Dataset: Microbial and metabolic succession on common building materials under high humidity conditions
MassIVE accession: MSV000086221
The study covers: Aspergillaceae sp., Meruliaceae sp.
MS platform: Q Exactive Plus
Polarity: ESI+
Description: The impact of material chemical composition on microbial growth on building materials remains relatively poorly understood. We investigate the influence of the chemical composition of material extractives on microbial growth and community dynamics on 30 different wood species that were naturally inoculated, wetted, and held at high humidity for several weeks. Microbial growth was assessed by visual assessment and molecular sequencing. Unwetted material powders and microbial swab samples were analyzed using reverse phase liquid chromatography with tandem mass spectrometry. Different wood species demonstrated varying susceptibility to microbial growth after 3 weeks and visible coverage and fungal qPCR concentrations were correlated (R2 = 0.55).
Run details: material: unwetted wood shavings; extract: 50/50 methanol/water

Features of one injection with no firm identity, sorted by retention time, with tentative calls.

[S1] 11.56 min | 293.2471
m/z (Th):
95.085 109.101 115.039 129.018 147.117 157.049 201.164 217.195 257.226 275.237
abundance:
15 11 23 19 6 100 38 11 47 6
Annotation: Peaks explained: 257.226 C19H29+, 217.195 C16H25+, 95.085 C7H11+. C19H33O2+; most likely C19H32O2 as [M+H]+. No structure assigned. Some main peaks are unassigned, so the spectrum may be mixed.

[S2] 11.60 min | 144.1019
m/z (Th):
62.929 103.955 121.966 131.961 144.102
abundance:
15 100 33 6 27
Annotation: Tentative composition C7H14NO2+. Some main peaks are unassigned, so the spectrum may be mixed.

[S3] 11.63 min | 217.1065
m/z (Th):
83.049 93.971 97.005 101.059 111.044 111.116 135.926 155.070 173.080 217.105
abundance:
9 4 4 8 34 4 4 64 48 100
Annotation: Ranked ion formulas (unconfirmed): C10H17O5+ (score 0.87, explains 80%). Top candidate: [M+H]+ of C10H16O5. Assuming C10H17O5+: main product ions: 173.080 C8H13O4+, 155.070 C8H11O3+.

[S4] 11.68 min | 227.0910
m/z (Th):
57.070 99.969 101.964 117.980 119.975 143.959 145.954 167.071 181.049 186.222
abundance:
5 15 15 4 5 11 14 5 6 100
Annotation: Main product ions: 181.049 C9H9O4+, 57.070 C4H9+. C11H15O5+; most likely C11H14O5 as [M+H]+. No structure assigned. Some main peaks are unassigned, so the spectrum may be mixed.

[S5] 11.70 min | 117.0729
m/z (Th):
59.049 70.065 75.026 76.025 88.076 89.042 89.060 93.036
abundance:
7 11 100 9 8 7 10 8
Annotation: Losses from the precursor: C3H6 to 75.026.

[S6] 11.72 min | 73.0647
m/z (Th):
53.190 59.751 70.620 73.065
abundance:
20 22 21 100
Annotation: Tentative composition C4H9O+. This scan alone may not settle the call.

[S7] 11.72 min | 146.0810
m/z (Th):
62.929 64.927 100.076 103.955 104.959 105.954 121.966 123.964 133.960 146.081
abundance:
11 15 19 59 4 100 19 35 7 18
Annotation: Tentative composition C6H12NO3+. Some main peaks are unassigned, so the spectrum may be mixed.

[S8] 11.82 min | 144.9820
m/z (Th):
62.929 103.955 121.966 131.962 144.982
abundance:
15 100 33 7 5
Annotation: Likely inorganic or metal-containing ion.

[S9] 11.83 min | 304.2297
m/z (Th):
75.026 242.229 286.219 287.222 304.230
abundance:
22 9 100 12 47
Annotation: Ranked ion formulas (unconfirmed): C16H34NO2S+ (score 0.44, explains 75%). Losses from the precursor: H2O to 286.219.

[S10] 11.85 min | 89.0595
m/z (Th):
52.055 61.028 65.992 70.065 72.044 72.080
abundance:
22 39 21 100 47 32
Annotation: Losses from the precursor: C2H4 to 61.028. By mass alone: 61.028 C2H5O2+.

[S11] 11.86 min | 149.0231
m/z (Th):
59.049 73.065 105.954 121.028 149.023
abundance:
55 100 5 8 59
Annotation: The ion is C8H5O3+. This scan alone may not settle the call. Some main peaks are unassigned, so the spectrum may be mixed.

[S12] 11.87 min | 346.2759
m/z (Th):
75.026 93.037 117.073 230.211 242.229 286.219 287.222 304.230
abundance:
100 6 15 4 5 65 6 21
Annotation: Ranked ion formulas (unconfirmed): C19H40NO2S+ (score 0.16, explains 83%). Losses from the precursor: C3H6 to 304.230.

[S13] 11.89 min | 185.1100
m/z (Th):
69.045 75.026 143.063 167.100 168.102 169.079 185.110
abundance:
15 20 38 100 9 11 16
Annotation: Losses from the precursor: H2O to 167.100, C3H6 to 143.063. By mass alone: 69.045 C3H5N2+.

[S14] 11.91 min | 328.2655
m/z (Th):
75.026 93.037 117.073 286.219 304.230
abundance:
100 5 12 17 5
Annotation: Ranked ion formulas (unconfirmed): C19H38NOS+ (score 0.09, explains 78%). Losses from the precursor: C3H6 to 286.219.

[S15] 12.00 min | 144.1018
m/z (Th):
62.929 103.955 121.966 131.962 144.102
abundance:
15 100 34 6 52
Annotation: Tentative composition C7H14NO2+. Some main peaks are unassigned, so the spectrum may be mixed.

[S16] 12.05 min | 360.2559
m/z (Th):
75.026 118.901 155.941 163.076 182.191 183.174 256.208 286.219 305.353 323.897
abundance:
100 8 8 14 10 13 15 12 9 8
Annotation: Tentative composition C19H38NO3S+. Another ion of the same compound would help confirm this.

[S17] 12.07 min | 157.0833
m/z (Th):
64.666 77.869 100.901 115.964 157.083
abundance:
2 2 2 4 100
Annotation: The ion is C6H14NaO3+. Another ion of the same compound would help confirm this.

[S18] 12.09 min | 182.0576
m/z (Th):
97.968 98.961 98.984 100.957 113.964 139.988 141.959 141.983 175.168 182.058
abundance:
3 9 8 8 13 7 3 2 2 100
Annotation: Likely inorganic or metal-containing ion.

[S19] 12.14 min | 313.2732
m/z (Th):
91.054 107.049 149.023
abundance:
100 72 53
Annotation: The ion is C19H37O3+. This scan alone may not settle the call.

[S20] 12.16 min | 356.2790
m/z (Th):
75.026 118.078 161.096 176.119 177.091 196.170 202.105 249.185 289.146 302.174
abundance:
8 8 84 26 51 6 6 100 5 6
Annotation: Fragments: 177.091 C11H13O2+, 161.096 C11H13O+. Tentative composition C20H38NO4+.

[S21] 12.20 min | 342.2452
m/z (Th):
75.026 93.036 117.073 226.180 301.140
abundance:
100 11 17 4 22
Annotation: Tentative composition C19H36NO2S+. This scan alone may not settle the call.

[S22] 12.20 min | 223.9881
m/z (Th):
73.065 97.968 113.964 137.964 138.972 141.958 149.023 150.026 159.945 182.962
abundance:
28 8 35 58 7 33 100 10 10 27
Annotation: Likely inorganic or metal-containing ion.

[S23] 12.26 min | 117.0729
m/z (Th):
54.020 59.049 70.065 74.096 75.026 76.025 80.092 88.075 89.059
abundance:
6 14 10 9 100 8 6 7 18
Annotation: Tentative composition C6H13S+. May be an in-source fragment.

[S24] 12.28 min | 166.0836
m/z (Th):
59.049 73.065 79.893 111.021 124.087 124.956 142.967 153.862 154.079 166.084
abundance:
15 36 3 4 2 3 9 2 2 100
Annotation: C7H13NNaO2+; most likely C7H13NO2 as [M+Na]+. No structure assigned. Another ion of the same compound would help confirm this.

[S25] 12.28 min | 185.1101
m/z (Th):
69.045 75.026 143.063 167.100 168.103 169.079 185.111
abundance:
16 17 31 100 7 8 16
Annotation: Losses from the precursor: H2O to 167.100, C3H6 to 143.063. By mass alone: 69.045 C3H5N2+.

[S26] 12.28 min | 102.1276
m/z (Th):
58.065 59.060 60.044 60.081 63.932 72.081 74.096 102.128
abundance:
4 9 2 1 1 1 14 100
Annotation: Assigned ions: 74.096 C4H12N+, 58.065 C3H8N+. [M+H]+ of C6H15N, probably Triethylamine, CCN(CC)CC.
Chance of each structure for C6H15N [M+H]+: Triethylamine, CCN(CC)CC, p=78%; something else, p=22%

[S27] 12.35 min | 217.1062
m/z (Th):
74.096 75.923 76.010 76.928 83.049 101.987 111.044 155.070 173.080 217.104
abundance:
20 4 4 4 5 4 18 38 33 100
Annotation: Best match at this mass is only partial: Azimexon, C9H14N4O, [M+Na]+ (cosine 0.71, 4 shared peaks). By mass alone: 155.070 C8H11O3+, 83.049 C5H7O+, 74.096 C4H12N+.

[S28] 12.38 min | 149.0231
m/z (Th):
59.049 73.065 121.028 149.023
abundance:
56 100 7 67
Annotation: The ion is C8H5O3+. This scan alone may not settle the call. Some main peaks are unassigned, so the spectrum may be mixed.

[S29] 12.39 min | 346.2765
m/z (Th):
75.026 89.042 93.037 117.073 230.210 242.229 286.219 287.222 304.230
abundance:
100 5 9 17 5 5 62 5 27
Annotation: Ranked ion formulas (unconfirmed): C19H40NO2S+ (score 0.27, explains 84%). Losses from the precursor: C3H6 to 304.230.

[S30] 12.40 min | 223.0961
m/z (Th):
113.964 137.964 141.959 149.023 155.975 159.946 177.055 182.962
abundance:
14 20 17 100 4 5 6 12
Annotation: Main product ions: 177.055 C10H9O3+, 149.023 C8H5O3+. [M+H]+ of C12H14O4; best candidate, uncertain: Diethyl phthalate, CCOC(=O)c1ccccc1C(=O)OCC. Class: Benzene and substituted derivatives.
Chance of each structure for C12H14O4 [M+H]+: Diethyl phthalate, CCOC(=O)c1ccccc1C(=O)OCC, p=62%; something else, p=38%

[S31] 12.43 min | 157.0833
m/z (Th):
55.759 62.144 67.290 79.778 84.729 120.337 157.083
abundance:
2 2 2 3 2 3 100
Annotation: The ion is C6H14NaO3+. Another ion of the same compound would help confirm this.

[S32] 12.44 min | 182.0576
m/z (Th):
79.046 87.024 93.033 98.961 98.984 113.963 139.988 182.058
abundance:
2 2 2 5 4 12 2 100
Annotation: Tentative composition C7H13KNO2+. Another ion of the same compound would help confirm this.

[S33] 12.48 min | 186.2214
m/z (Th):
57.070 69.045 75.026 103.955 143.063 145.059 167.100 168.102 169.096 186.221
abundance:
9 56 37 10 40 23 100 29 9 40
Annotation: Tentative composition C12H28N+. This scan alone may not settle the call. Some main peaks are unassigned, so the spectrum may be mixed.

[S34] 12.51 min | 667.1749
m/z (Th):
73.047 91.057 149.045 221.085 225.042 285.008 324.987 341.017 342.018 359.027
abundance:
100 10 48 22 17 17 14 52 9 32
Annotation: Likely siloxane background ion.
